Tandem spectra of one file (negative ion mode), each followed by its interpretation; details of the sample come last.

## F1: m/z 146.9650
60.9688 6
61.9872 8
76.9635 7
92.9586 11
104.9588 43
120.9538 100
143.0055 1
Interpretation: Likely inorganic or metal-containing ion. Eluted at 5.7 min. Collision energy 40.

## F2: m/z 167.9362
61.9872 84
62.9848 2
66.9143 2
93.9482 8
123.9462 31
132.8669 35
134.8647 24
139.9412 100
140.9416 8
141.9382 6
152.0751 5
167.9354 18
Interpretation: Likely inorganic or metal-containing ion. Eluted at 5.7 min. Collision energy 40.

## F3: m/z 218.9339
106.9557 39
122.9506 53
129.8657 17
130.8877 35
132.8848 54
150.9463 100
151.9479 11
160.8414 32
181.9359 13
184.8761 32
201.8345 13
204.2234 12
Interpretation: Likely inorganic or metal-containing ion. Eluted at 5.6 min. Collision energy 40.

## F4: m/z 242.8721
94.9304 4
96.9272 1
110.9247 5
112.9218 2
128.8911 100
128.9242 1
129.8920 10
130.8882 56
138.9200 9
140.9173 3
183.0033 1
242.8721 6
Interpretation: Likely inorganic or metal-containing ion. Eluted at 5.6 min. Collision energy 40.

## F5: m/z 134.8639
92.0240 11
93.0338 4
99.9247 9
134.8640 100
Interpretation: Likely inorganic or metal-containing ion. A better scan would help confirm this. The spectrum may be mixed. Eluted at 5.7 min. Collision energy 40.

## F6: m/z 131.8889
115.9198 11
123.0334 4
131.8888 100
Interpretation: Likely inorganic or metal-containing ion. A better scan would help confirm this. Eluted at 5.6 min. Collision energy 40.

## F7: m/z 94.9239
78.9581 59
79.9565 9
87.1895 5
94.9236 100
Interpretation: Likely inorganic or metal-containing ion. A better scan would help confirm this. Eluted at 5.6 min. Collision energy 40.

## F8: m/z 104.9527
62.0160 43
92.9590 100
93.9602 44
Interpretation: Likely inorganic or metal-containing ion. A better scan would help confirm this. Eluted at 5.5 min. Collision energy 40.

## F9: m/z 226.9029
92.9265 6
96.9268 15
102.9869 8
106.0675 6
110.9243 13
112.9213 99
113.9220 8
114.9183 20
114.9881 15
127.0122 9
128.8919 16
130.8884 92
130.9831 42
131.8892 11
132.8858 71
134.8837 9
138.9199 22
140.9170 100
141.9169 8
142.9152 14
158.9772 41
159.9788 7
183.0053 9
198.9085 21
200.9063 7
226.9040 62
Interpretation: Likely inorganic or metal-containing ion. The spectrum may be mixed. Eluted at 5.5 min. Collision energy 40.

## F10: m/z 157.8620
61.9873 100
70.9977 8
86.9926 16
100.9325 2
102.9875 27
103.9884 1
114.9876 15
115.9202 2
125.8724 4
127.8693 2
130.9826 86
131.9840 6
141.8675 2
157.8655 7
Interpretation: Likely inorganic or metal-containing ion. The spectrum may be mixed. Eluted at 5.7 min. Collision energy 40.

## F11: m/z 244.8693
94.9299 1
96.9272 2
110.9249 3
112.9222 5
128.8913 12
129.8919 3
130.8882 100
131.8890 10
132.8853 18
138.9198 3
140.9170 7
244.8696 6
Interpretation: Likely inorganic or metal-containing ion. Eluted at 5.7 min. Collision energy 40.

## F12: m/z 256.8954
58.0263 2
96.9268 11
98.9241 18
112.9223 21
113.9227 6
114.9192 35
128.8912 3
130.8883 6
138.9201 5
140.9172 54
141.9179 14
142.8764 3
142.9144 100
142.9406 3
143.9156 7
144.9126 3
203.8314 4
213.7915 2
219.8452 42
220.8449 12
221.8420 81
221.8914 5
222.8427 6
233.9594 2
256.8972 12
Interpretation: Likely inorganic or metal-containing ion. Eluted at 5.5 min. Collision energy 40.

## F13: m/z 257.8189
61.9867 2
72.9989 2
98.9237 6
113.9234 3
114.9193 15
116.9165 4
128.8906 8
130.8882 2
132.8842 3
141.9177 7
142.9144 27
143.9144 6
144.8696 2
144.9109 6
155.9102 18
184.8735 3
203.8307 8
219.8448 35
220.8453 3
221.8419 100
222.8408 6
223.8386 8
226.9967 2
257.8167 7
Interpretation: Likely inorganic or metal-containing ion. Eluted at 5.6 min. Collision energy 40.

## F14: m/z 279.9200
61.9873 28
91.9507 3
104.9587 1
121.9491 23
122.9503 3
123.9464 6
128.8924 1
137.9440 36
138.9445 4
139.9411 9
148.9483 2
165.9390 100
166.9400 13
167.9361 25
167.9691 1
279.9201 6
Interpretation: Likely inorganic or metal-containing ion. Eluted at 5.7 min. Collision energy 40.

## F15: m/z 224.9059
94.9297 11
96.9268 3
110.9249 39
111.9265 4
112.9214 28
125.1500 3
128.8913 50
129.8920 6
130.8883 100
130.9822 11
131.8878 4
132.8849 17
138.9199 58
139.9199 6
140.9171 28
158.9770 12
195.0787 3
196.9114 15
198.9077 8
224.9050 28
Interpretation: Likely inorganic or metal-containing ion. Eluted at 5.6 min. Collision energy 40.

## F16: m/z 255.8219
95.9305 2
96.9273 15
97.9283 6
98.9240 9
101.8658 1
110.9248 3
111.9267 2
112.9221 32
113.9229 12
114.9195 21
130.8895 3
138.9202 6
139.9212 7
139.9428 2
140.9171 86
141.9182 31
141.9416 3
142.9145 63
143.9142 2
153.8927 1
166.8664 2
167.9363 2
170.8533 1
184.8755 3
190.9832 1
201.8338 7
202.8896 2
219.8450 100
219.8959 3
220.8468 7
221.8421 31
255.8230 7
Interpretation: Likely inorganic or metal-containing ion. Eluted at 5.6 min. Collision energy 40.

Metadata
Organism or sample type: Homo sapiens
Instrument: Thermo Q Exactive HF-X Orbitrap
Sample metadata: genotype: non-targeting control shRNA; method: negative ion mode; strain: SNU-668 Erastin-resistant; material: gastric cancer cells; treatment: Control; sample source: NC4
Title: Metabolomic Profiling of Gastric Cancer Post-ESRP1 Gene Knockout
